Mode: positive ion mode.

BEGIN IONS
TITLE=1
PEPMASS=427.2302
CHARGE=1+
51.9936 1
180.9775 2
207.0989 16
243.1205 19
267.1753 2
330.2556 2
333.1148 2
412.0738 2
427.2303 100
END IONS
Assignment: Best ion formula, uncertain: C20H36NaO8+. (p = 0.72). Retention 1.3 min.
Annotated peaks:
207.0989 C10H16NaO3+
243.1205 C10H20NaO5+
427.2303 C20H36NaO8+ (precursor)

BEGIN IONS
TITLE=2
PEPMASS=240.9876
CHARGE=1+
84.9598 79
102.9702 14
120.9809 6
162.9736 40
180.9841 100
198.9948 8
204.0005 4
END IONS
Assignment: Likely inorganic or metal-containing ion. This scan alone may not settle the call. (p = 0.78). Retention 1.5 min.

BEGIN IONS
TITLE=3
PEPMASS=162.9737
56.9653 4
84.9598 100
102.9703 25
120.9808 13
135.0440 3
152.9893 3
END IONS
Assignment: Likely inorganic or metal-containing ion. (p = 0.80). Retention 1.7 min.

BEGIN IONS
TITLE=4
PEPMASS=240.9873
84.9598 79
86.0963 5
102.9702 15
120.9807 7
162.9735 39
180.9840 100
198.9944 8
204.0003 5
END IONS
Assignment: Likely inorganic or metal-containing ion. (p = 0.80). Retention 2.0 min.

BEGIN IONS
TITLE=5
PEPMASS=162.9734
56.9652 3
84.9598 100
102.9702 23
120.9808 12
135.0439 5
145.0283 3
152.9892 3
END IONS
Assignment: Likely inorganic or metal-containing ion. (p = 0.80). Retention 2.0 min.

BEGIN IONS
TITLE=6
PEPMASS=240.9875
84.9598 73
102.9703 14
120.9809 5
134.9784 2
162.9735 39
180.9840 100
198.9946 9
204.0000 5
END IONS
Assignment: Likely inorganic or metal-containing ion. This scan alone may not settle the call. (p = 0.78). Retention 2.2 min.

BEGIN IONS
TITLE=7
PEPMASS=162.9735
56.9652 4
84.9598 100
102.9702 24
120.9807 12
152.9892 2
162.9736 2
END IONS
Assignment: Likely inorganic or metal-containing ion. (p = 0.80). Retention 2.5 min.

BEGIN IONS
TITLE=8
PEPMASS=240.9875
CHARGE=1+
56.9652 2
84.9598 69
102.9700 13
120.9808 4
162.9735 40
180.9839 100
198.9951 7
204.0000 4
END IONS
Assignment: Likely inorganic or metal-containing ion. This scan alone may not settle the call. (p = 0.78). Retention 2.5 min.

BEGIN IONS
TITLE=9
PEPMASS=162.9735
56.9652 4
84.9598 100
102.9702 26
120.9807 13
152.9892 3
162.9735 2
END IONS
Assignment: Likely inorganic or metal-containing ion. (p = 0.80). Retention 2.7 min.

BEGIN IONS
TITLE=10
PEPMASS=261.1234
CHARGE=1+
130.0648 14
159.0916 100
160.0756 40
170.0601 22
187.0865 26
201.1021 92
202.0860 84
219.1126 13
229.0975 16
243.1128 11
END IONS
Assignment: [M+H]+ of C14H16N2O3; best candidate, uncertain: methyl (2S)-2-acetamido-3-(1H-indol-3-yl)propanoate, COC(=O)C(Cc1c[nH]c2ccccc12)NC(C)=O. Class: Carboxylic acids and derivatives. (p = 0.66). Retention 3.0 min.
Annotated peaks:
130.0648 C9H8N+
159.0916 C10H11N2+
160.0756 C10H10NO+
170.0601 C11H8NO+ loss of C3H9NO2
187.0865 C11H11N2O+ loss of C3H6O2
201.1021 C12H13N2O+ loss of C2H4O2
202.0860 C12H12NO2+ loss of C2H5NO
219.1126 C12H15N2O2+ loss of C2H2O
229.0975 C13H13N2O2+ loss of CH4O
243.1128 C14H15N2O2+ loss of H2O
Chance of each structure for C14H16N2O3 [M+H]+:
0.66 methyl (2S)-2-acetamido-3-(1H-indol-3-yl)propanoate, COC(=O)C(Cc1c[nH]c2ccccc12)NC(C)=O
0.06 N-acetyl-N-[2-(5-hydroxy-1H-indol-3-yl)ethyl]acetamide, CC(=O)N(CCc1c[nH]c2ccc(O)cc12)C(C)=O
0.28 something else

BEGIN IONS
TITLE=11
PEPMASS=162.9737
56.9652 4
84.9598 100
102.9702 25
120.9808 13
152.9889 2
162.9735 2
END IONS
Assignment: Likely inorganic or metal-containing ion. (p = 0.80). Retention 3.0 min.

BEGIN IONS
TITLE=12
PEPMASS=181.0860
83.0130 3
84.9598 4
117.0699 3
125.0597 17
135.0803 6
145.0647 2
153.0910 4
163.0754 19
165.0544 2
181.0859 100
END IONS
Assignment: [M+H]+ of C10H12O3; best candidate, uncertain: 6-ethyl-2,4-dihydroxy-3-methylbenzaldehyde, CCc1cc(O)c(C)c(O)c1C=O. Class: Organooxygen compounds. (p = 0.62). Retention 5.3 min.
Annotated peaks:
83.0130 C4H3O2+ loss of C6H10O
117.0699 C9H9+ loss of CH2O2 + H2O
125.0597 C7H9O2+ loss of C3H4O
135.0803 C9H11O+ loss of CH2O2
145.0647 C10H9O+ loss of 2 H2O
153.0910 C9H13O2+ loss of CO
163.0754 C10H11O2+ loss of H2O
165.0544 C9H9O3+ loss of CH4
181.0859 C10H13O3+ (precursor)
Chance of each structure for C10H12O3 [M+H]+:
0.62 6-ethyl-2,4-dihydroxy-3-methylbenzaldehyde, CCc1cc(O)c(C)c(O)c1C=O
0.06 2-ethyl-4,6-dihydroxy-3-methylbenzaldehyde, CCc1c(C)c(O)cc(O)c1C=O
0.03 2,4-Dihydroxy-3,5,6-trimethylbenzaldehyde, Cc1c(C)c(C=O)c(O)c(C)c1O
0.29 something else

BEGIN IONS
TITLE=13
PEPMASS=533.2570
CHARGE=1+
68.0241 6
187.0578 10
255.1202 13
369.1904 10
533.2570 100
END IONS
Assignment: Likely CCC(C)C(O)C(=O)OC(C(=O)OC(C(=O)OCC(O)C(O)C(O)C(O)CO)C(C)CC)C(C)C or a close isomer (C23H42O12, [M+Na]+). Class: Peptidomimetics. (p = 0.82). Retention 6.4 min.
Annotated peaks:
187.0578 C6H12NaO5+
255.1202 C11H20NaO5+
533.2570 C23H42NaO12+ (precursor)
Chance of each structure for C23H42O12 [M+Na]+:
0.30 CCC(C)C(O)C(=O)OC(C(=O)OC(C(=O)OCC(O)C(O)C(O)C(O)CO)C(C)CC)C(C)C
0.11 CCC(C)C(O)C(=O)OC(C(=O)OC(C(=O)OCC(O)C(O)C(O)C(O)CO)C(C)C)C(C)CC (in silico)
0.59 something else

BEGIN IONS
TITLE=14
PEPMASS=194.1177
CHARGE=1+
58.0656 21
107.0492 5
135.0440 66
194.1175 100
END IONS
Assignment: [M]+ of C11H16NO2; best candidate, uncertain: (4-carboxyphenyl)methyl-trimethylazanium, C[N+](C)(C)Cc1ccc(C(=O)O)cc1. (p = 0.58). Retention 10.7 min.
Annotated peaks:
58.0656 C3H8N+
107.0492 C7H7O+ loss of C4H9NO
135.0440 C8H7O2+ loss of C3H9N
194.1175 C11H16NO2+ (precursor)
Chance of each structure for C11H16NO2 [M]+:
0.58 (4-carboxyphenyl)methyl-trimethylazanium, C[N+](C)(C)Cc1ccc(C(=O)O)cc1
0.06 (3-carboxyphenyl)methyl-trimethylazanium, C[N+](C)(C)Cc1cccc(C(=O)O)c1
0.36 something else

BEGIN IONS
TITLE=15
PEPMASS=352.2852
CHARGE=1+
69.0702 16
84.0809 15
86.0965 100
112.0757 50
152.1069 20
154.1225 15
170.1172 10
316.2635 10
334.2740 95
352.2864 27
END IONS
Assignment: A weak lead: FA 16:2;O2 amide of piperidine, C21H37NO3, [M+H]+. (p = 0.51). Retention 11.5 min.
Annotated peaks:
69.0702 C5H9+
84.0809 C5H10N+
86.0965 C5H12N+
112.0757 C6H10NO+
152.1069 C9H14NO+
154.1225 C9H16NO+
170.1172 C9H16NO2+
316.2635 C21H34NO+ loss of 2 H2O
334.2740 C21H36NO2+ loss of H2O
352.2864 C21H38NO3+ (precursor)

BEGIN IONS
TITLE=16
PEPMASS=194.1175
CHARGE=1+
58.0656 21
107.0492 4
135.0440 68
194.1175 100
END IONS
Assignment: [M]+ of C11H16NO2; best candidate, uncertain: (4-carboxyphenyl)methyl-trimethylazanium, C[N+](C)(C)Cc1ccc(C(=O)O)cc1. (p = 0.58). Retention 12.6 min.
Annotated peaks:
58.0656 C3H8N+
107.0492 C7H7O+ loss of C4H9NO
135.0440 C8H7O2+ loss of C3H9N
194.1175 C11H16NO2+ (precursor)
Chance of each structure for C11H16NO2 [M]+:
0.58 (4-carboxyphenyl)methyl-trimethylazanium, C[N+](C)(C)Cc1ccc(C(=O)O)cc1
0.06 (3-carboxyphenyl)methyl-trimethylazanium, C[N+](C)(C)Cc1cccc(C(=O)O)c1
0.36 something else

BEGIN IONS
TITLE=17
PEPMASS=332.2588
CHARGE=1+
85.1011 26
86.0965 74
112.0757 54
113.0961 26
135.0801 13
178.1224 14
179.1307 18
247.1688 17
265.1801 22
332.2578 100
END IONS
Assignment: Best ion formula, uncertain: C21H34NO2+. (p = 0.79). Retention 12.8 min.
Annotated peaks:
85.1011 C6H13+
86.0965 C5H12N+
112.0757 C6H10NO+
113.0961 C7H13O+
135.0801 C9H11O+
178.1224 C11H16NO+
179.1307 C11H17NO+•
247.1688 C16H23O2+ loss of C5H11N
332.2578 C21H34NO2+ (precursor)
Chance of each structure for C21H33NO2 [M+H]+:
0.38 9-(4-methoxyphenyl)-1-piperidin-1-ylnonan-1-one, COc1ccc(CCCCCCCCC(=O)N2CCCCC2)cc1
0.62 something else

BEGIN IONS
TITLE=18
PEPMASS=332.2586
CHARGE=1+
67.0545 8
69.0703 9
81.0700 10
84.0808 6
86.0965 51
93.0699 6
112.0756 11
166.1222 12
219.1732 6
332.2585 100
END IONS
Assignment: A weak lead: FA 16:4;O amide of piperidine, C21H33NO2, [M+H]+. (p = 0.51). Retention 14.3 min.
Annotated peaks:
67.0545 C5H7+
69.0703 C5H9+
81.0700 C6H9+
84.0808 C5H10N+
86.0965 C5H12N+
93.0699 C7H9+
112.0756 C6H10NO+
166.1222 C10H16NO+
332.2585 C21H34NO2+ (precursor)

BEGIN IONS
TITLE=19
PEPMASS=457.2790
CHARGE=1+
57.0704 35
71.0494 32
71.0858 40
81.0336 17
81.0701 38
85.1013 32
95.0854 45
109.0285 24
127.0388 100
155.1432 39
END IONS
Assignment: Best ion formula, uncertain: C24H41O8+. (p = 0.76). Retention 14.6 min.
Annotated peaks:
57.0704 C4H9+
71.0494 C4H7O+
71.0858 C5H11+
81.0336 C5H5O+
81.0701 C6H9+
85.1013 C6H13+
95.0854 C7H11+
109.0285 C6H5O2+
127.0388 C6H7O3+
155.1432 C10H19O+

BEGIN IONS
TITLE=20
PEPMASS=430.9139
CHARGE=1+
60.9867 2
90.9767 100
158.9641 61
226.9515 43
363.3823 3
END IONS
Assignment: Probably not a sample metabolite as such: salt cluster ion, C6H6O12Na7+. (p = 0.84). Retention 17.8 min.

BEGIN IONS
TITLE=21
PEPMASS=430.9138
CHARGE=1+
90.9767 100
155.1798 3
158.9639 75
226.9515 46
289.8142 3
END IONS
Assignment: Probably not a sample metabolite as such: salt cluster ion, C6H6O12Na7+. (p = 0.84). Retention 18.3 min.

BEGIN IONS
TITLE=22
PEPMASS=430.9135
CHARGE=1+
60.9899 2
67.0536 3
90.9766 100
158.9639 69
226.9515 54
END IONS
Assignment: Probably not a sample metabolite as such: salt cluster ion, C6H6O12Na7+. (p = 0.84). Retention 18.6 min.

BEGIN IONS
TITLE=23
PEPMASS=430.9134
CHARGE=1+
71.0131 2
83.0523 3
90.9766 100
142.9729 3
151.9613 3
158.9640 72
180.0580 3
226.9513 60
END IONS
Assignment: Probably not a sample metabolite as such: salt cluster ion, C6H6O12Na7+. (p = 0.84). Retention 18.8 min.

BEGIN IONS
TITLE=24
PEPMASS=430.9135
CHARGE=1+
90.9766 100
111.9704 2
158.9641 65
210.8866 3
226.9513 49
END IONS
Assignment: Probably not a sample metabolite as such: salt cluster ion, C6H6O12Na7+. (p = 0.84). Retention 19.1 min.

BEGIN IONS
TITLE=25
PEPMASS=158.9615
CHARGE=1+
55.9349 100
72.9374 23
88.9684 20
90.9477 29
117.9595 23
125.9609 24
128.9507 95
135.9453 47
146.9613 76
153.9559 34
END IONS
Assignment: Likely inorganic or metal-containing ion. (p = 0.80). Retention 19.7 min.

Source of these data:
MS platform: Q Exactive
Study design: A library of natural product samples arranged in multi-well plates was profiled by LC-MS/MS in positive mode on a Q Exactive for GNPS spectral library building. No treatment comparison is designed.
Preparation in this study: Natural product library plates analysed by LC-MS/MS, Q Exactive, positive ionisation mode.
Method: Q Exactive, positive mode
Material: natural product library plate
Title: NIH NPAC ACONN Natural Products - Q-Exactive - Positive
MassIVE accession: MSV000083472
